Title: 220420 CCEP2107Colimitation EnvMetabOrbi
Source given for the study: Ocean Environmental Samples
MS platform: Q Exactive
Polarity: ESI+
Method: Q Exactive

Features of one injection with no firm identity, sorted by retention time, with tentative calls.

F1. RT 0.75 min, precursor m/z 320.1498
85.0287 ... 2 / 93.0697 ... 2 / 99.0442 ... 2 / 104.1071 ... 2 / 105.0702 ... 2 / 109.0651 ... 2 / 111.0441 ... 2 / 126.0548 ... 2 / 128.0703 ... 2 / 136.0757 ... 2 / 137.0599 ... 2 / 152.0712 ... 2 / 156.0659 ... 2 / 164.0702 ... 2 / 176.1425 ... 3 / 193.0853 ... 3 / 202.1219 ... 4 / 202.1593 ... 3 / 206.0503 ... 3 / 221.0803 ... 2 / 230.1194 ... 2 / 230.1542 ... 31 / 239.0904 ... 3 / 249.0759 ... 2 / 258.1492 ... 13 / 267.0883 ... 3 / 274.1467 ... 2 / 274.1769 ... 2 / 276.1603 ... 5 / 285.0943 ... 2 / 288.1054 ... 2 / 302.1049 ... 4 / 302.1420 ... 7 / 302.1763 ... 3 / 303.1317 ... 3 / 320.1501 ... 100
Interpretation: Tentative composition C17H22NO5+. The call may need more than this one scan.
Peak assignments: 85.0287 C4H5O2+; 93.0697 C7H9+; 99.0442 C5H7O2+; 104.1071 C5H14NO+; 105.0702 C8H9+; 109.0651 C7H9O+; 111.0441 C6H7O2+; 126.0548 C6H8NO2+ loss of C11H14O3; 128.0703 C6H10NO2+ loss of C11H12O3; 136.0757 C8H10NO+ loss of C9H12O4; 137.0599 C8H9O2+ loss of C9H13NO3; 152.0712 C8H10NO2+ loss of C9H12O3; 156.0659 C7H10NO3+ loss of C10H12O2; 164.0702 C9H10NO2+ loss of C8H12O3; 193.0853 C11H13O3+ loss of C6H9NO2; 202.1219 C13H16NO+ loss of C4H6O4; 202.1593 C14H20N+ loss of C3H2O5; 221.0803 C12H13O4+ loss of C5H9NO; 230.1542 C15H20NO+ loss of C2H2O4; 249.0759 C13H13O5+ loss of C4H9N; 258.1492 C16H20NO2+ loss of CH2O3; 276.1603 C16H22NO3+ loss of CO2; 320.1501 C17H22NO5+ precursor

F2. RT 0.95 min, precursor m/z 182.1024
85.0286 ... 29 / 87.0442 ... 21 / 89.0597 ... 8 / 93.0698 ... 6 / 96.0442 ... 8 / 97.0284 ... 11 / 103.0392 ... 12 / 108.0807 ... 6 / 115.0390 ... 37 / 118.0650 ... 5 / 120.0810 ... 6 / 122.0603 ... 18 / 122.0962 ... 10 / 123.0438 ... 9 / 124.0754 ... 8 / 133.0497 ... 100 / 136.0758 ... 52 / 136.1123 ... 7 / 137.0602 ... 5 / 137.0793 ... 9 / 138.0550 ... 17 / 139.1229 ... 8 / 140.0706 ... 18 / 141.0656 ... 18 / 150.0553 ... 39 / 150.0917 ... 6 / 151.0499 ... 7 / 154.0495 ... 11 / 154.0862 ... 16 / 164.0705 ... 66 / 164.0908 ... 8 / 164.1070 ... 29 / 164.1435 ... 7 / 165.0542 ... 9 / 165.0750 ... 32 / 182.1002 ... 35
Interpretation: Ion C6H16NO5+, likely [M+NH4]+ of C6H12O5; structure open.

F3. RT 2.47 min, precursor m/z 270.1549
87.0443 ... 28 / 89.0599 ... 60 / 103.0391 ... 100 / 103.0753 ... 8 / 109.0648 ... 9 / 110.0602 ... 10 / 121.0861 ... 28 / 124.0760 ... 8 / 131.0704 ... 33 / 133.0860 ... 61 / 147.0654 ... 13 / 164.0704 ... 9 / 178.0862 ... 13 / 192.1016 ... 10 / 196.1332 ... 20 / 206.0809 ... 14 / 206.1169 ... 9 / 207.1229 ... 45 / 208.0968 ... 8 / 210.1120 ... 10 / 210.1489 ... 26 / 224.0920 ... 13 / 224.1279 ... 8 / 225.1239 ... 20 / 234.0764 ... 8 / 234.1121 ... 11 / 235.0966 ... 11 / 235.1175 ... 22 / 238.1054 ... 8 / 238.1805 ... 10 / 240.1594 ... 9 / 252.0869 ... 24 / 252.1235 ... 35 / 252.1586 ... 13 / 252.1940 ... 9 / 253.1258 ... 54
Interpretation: Tentative composition C10H24NO7+.
Peak assignments: 87.0443 C4H7O2+ loss of C6H17NO5; 89.0599 C4H9O2+ loss of C6H15NO5; 103.0391 C4H7O3+ loss of C6H17NO4; 103.0753 C5H11O2+ loss of C5H13NO5; 109.0648 C7H9O+ loss of C3H15NO6; 110.0602 C6H8NO+ loss of C4H16O6; 121.0861 C5H13O3+ loss of C5H11NO4; 124.0760 C7H10NO+ loss of C3H14O6; 131.0704 C6H11O3+ loss of C4H13NO4; 133.0860 C6H13O3+ loss of C4H11NO4; 147.0654 C6H11O4+ loss of C4H13NO3; 207.1229 C9H19O5+ loss of CH5NO2; 235.1175 C10H19O6+ loss of H2O + NH3

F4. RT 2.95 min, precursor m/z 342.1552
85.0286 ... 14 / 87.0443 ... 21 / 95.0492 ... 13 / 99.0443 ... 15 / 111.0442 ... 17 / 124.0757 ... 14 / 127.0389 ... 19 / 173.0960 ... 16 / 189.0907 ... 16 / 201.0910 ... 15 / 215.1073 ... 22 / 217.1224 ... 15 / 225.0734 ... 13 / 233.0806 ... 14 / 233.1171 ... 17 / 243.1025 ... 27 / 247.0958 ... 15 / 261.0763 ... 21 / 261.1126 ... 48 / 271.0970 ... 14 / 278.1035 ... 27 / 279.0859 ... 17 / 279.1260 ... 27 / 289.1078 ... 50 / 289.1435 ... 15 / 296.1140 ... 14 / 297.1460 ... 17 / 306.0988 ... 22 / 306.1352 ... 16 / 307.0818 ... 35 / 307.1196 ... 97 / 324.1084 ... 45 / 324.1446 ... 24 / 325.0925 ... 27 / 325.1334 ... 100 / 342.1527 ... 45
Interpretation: The ion is C16H24NO7+.
Peak assignments: 85.0286 C4H5O2+; 87.0443 C4H7O2+; 95.0492 C6H7O+; 99.0443 C5H7O2+; 111.0442 C6H7O2+; 127.0389 C6H7O3+; 173.0960 C12H13O+ loss of C4H11NO6; 189.0907 C12H13O2+ loss of C4H11NO5; 201.0910 C13H13O2+ loss of C3H11NO5; 215.1073 C14H15O2+ loss of C2H9NO5; 217.1224 C14H17O2+ loss of C2H7NO5; 233.0806 C13H13O4+ loss of C3H11NO3; 233.1171 C14H17O3+ loss of C2H7NO4; 243.1025 C15H15O3+ loss of CH9NO4; 247.0958 C14H15O4+ loss of C2H9NO3; 261.0763 C14H13O5+ loss of C2H11NO2; 261.1126 C15H17O4+ loss of CH7NO3; 271.0970 C16H15O4+ loss of H9NO3; 278.1035 C14H16NO5+ loss of C2H8O2; 279.0859 C14H15O6+ loss of C2H9NO; 289.1078 C16H17O5+ loss of 2 H2O + NH3; 296.1140 C14H18NO6+ loss of C2H6O; 324.1446 C16H22NO6+ loss of H2O; 342.1527 C16H24NO7+ precursor

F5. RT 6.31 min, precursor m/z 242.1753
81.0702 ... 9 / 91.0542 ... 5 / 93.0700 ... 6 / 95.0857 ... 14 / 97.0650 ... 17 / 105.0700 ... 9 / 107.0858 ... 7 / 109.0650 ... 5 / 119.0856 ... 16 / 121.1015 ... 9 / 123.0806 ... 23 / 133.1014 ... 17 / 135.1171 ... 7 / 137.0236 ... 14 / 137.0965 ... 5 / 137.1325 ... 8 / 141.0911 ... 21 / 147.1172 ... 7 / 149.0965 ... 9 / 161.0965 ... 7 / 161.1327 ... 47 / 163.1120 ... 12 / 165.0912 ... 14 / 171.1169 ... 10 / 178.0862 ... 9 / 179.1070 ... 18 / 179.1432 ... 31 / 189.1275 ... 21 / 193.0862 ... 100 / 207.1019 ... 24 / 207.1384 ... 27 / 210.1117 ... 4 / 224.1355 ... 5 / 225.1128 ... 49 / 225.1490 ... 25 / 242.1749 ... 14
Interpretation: The ion is C13H24NO3+.
Peak assignments: 81.0702 C6H9+ loss of C7H15NO3; 91.0542 C7H7+ loss of C6H17NO3; 93.0700 C7H9+ loss of C6H15NO3; 95.0857 C7H11+ loss of C6H13NO3; 97.0650 C6H9O+ loss of C7H15NO2; 105.0700 C8H9+ loss of C5H15NO3; 107.0858 C8H11+ loss of C5H13NO3; 109.0650 C7H9O+ loss of C6H15NO2; 119.0856 C9H11+ loss of C4H13NO3; 121.1015 C9H13+ loss of C4H11NO3; 123.0806 C8H11O+ loss of C5H13NO2; 133.1014 C10H13+ loss of C3H11NO3; 135.1171 C10H15+ loss of C3H9NO3; 137.0965 C9H13O+ loss of C4H11NO2; 137.1325 C10H17+ loss of C3H7NO3; 141.0911 C8H13O2+ loss of C5H11NO; 147.1172 C11H15+ loss of C2H9NO3; 149.0965 C10H13O+ loss of C3H11NO2; 161.0965 C11H13O+ loss of C2H11NO2; 161.1327 C12H17+ loss of CH7NO3; 163.1120 C11H15O+ loss of C2H9NO2; 165.0912 C10H13O2+ loss of C3H11NO; 171.1169 C13H15+ loss of H9NO3; 179.1070 C11H15O2+ loss of C2H9NO; 179.1432 C12H19O+ loss of CH5NO2; 189.1275 C13H17O+ loss of 2 H2O + NH3; 207.1384 C13H19O2+ loss of H2O + NH3; 225.1490 C13H21O3+ loss of NH3; 242.1749 C13H24NO3+ precursor

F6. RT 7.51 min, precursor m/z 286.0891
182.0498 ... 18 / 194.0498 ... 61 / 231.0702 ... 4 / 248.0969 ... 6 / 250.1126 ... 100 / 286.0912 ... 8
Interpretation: Ion C11H17ClN5S+, likely [M+H]+ of C11H16ClN5S; structure open.
Peak assignments: 182.0498 C6H8N5S+ loss of C5H9Cl; 194.0498 C7H8N5S+ loss of C4H9Cl; 250.1126 C11H16N5S+ loss of HCl; 286.0912 C11H17ClN5S+ precursor

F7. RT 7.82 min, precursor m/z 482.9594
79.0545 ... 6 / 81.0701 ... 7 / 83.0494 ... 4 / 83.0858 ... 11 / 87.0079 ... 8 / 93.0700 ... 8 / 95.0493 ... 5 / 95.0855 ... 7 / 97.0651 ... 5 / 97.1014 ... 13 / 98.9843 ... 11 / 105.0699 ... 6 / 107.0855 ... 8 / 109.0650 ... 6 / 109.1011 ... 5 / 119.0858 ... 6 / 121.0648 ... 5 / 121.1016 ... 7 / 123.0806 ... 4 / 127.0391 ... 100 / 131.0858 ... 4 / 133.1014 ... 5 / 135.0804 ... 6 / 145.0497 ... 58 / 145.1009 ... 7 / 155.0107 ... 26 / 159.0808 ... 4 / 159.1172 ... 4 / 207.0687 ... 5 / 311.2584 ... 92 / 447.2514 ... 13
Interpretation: By mass alone: 145.1009 C11H13+, 145.0497 C6H9O4+, 135.0804 C9H11O+, 127.0391 C6H7O3+, 121.1016 C9H13+, 121.0648 C8H9O+, 119.0858 C9H11+, 109.1011 C8H13+, 109.0650 C7H9O+, 107.0855 C8H11+, 105.0699 C8H9+, 97.1014 C7H13+, 97.0651 C6H9O+, 95.0855 C7H11+, 93.0700 C7H9+, 87.0079 C3H3O3+, 83.0858 C6H11+, 81.0701 C6H9+, 79.0545 C6H7+. Formula: undetermined. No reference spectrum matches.

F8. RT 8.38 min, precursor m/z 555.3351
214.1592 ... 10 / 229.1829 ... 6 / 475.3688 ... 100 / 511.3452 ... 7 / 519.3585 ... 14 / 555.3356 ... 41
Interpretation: Neutral losses: HCl to 519.3585, HPO3 to 475.3688. Formula candidates: C33H48ClN2O3+ 0.10. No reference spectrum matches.

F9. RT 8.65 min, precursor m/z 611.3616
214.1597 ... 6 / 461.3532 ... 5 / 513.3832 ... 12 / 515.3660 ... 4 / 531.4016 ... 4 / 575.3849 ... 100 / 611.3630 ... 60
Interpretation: Neutral losses: HCl to 575.3849. Formula candidates: C36H52ClN2O4+ 0.09. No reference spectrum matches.

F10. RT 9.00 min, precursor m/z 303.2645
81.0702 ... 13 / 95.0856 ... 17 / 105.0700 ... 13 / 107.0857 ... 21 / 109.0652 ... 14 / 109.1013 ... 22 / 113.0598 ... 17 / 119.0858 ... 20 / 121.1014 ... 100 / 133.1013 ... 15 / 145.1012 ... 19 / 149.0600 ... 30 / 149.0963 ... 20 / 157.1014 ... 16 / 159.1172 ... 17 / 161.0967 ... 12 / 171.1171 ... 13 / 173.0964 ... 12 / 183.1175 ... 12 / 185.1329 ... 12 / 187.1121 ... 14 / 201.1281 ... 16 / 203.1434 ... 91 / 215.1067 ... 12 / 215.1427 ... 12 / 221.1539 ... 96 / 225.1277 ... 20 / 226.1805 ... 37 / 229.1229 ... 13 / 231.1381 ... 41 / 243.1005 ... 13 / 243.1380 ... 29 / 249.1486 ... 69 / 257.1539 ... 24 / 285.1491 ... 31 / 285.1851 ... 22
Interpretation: Tentative composition C16H35N2O3+. This ion alone may not settle the call. Some main peaks are unassigned, so the spectrum may be mixed.

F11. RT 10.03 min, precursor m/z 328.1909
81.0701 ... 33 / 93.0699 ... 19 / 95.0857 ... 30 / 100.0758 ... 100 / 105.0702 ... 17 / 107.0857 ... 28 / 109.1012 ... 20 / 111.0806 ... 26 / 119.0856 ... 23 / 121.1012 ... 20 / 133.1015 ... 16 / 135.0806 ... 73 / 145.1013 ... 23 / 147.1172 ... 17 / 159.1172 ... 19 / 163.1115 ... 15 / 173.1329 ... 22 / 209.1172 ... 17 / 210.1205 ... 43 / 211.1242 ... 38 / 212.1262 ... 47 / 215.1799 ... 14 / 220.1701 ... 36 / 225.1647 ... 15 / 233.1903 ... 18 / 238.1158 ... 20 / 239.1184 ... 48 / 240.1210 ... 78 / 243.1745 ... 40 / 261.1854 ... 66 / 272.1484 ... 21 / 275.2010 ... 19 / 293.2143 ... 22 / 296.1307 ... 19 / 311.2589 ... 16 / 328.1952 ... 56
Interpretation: By mass alone: 173.1329 C13H17+, 163.1115 C11H15O+, 159.1172 C12H15+, 147.1172 C11H15+, 145.1013 C11H13+, 135.0806 C9H11O+, 133.1015 C10H13+, 121.1012 C9H13+, 119.0856 C9H11+, 111.0806 C7H11O+, 109.1012 C8H13+, 107.0857 C8H11+, 105.0702 C8H9+, 100.0758 C5H10NO+, 95.0857 C7H11+, 93.0699 C7H9+, 81.0701 C6H9+. Formula: undetermined. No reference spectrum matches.

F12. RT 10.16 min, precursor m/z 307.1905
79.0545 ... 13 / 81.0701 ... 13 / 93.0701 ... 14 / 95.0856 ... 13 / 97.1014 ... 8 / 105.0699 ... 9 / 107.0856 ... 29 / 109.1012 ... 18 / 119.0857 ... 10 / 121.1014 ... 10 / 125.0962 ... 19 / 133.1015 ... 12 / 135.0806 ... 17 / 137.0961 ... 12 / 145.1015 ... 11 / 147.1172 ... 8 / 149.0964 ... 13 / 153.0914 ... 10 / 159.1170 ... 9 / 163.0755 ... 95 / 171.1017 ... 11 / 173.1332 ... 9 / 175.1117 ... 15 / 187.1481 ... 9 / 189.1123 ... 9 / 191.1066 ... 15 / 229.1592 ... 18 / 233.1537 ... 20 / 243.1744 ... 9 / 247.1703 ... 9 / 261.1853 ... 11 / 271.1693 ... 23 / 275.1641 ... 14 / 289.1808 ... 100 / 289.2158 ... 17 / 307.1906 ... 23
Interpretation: Tentatively the lipid FA 18:5;O2 (C18H26O4, [M+H]+).
Peak assignments: 79.0545 C6H7+; 81.0701 C6H9+; 93.0701 C7H9+; 95.0856 C7H11+; 97.1014 C7H13+; 105.0699 C8H9+; 107.0856 C8H11+; 109.1012 C8H13+ loss of C10H14O4; 119.0857 C9H11+ loss of C9H16O4; 121.1014 C9H13+ loss of C9H14O4; 125.0962 C8H13O+ loss of C10H14O3; 133.1015 C10H13+ loss of C8H14O4; 135.0806 C9H11O+ loss of C9H16O3; 137.0961 C9H13O+ loss of C9H14O3; 145.1015 C11H13+ loss of C7H14O4; 147.1172 C11H15+ loss of C7H12O4; 149.0964 C10H13O+ loss of C8H14O3; 153.0914 C9H13O2+ loss of C9H14O2; 159.1170 C12H15+ loss of C6H12O4; 163.0755 C10H11O2+ loss of C8H16O2; 171.1017 C9H15O3+ loss of C9H12O; 173.1332 C13H17+ loss of C5H10O4; 175.1117 C12H15O+ loss of C6H12O3; 187.1481 C14H19+ loss of C4H8O4; 189.1123 C9H17O4+ loss of C9H10; 191.1066 C12H15O2+ loss of C6H12O2; 229.1592 C16H21O+ loss of C2H6O3; 233.1537 C15H21O2+ loss of C3H6O2; 243.1744 C17H23O+ loss of CH2O2 + H2O; 247.1703 C16H23O2+ loss of C2H4O2; 261.1853 C17H25O2+ loss of CH2O2; 271.1693 C18H23O2+ loss of 2 H2O; 275.1641 C17H23O3+ loss of CH4O; 289.1808 C18H25O3+ loss of H2O; 307.1906 C18H27O4+ precursor

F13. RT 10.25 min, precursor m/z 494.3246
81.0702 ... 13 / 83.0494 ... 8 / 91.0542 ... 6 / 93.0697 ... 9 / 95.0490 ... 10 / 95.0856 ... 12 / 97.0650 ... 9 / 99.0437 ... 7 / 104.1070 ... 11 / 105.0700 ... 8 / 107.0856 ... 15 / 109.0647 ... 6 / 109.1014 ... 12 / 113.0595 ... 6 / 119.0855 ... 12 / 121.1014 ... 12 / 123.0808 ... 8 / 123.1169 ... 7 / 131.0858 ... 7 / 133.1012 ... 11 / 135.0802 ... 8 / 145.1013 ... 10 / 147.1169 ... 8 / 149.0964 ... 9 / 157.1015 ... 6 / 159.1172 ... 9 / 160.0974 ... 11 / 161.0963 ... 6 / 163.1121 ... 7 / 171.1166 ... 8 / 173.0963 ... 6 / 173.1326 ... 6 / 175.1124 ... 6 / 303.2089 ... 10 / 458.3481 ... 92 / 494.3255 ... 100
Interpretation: Neutral losses: HCl to 458.3481. By mass alone: 173.1326 C13H17+, 171.1166 C13H15+, 163.1121 C11H15O+, 160.0974 C7H14NO3+, 159.1172 C12H15+, 157.1015 C12H13+, 149.0964 C10H13O+, 147.1169 C11H15+, 145.1013 C11H13+, 135.0802 C9H11O+, 133.1012 C10H13+, 131.0858 C10H11+, 123.1169 C9H15+, 123.0808 C8H11O+, 121.1014 C9H13+, 119.0855 C9H11+, 113.0595 C6H9O2+, 109.1014 C8H13+, 109.0647 C7H9O+, 107.0856 C8H11+, 105.0700 C8H9+, 104.1070 C5H14NO+, 97.0650 C6H9O+, 95.0856 C7H11+, 95.0490 C6H7O+, 93.0697 C7H9+, 91.0542 C7H7+, 83.0494 C5H7O+, 81.0702 C6H9+. Formula: undetermined. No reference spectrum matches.

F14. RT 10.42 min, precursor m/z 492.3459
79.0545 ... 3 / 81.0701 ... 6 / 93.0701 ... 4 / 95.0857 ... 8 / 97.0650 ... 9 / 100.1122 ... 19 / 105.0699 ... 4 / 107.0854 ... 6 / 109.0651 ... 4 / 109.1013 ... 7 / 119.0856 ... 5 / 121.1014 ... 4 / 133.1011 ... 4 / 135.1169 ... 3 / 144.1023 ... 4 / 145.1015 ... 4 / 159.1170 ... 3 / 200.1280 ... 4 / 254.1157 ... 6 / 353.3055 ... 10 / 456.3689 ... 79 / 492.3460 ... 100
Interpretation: Neutral losses: HCl to 456.3689. By mass alone: 145.1015 C11H13+, 121.1014 C9H13+, 119.0856 C9H11+, 109.1013 C8H13+, 107.0854 C8H11+, 100.1122 C6H14N+, 97.0650 C6H9O+, 95.0857 C7H11+, 81.0701 C6H9+. Formula: undetermined. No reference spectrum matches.

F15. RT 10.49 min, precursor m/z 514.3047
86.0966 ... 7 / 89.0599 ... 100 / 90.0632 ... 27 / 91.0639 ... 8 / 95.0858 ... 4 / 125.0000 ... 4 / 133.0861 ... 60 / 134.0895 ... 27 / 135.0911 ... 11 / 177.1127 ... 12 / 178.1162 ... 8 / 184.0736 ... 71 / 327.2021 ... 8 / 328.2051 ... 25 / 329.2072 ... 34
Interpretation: By mass alone: 133.0861 C6H13O3+, 89.0599 C4H9O2+, 86.0966 C5H12N+. Formula: undetermined. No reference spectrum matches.

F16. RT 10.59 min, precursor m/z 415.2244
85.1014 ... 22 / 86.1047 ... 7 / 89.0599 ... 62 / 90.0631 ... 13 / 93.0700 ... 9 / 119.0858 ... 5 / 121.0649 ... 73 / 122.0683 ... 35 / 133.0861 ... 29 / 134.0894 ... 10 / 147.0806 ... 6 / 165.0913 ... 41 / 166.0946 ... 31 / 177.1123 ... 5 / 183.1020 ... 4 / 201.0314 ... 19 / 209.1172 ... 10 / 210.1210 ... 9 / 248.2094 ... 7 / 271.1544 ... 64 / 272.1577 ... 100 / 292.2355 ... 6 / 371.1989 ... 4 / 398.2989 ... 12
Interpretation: By mass alone: 165.0913 C10H13O2+, 133.0861 C6H13O3+, 121.0649 C8H9O+, 119.0858 C9H11+, 93.0700 C7H9+, 89.0599 C4H9O2+, 85.1014 C6H13+. Formula: undetermined. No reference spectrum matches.
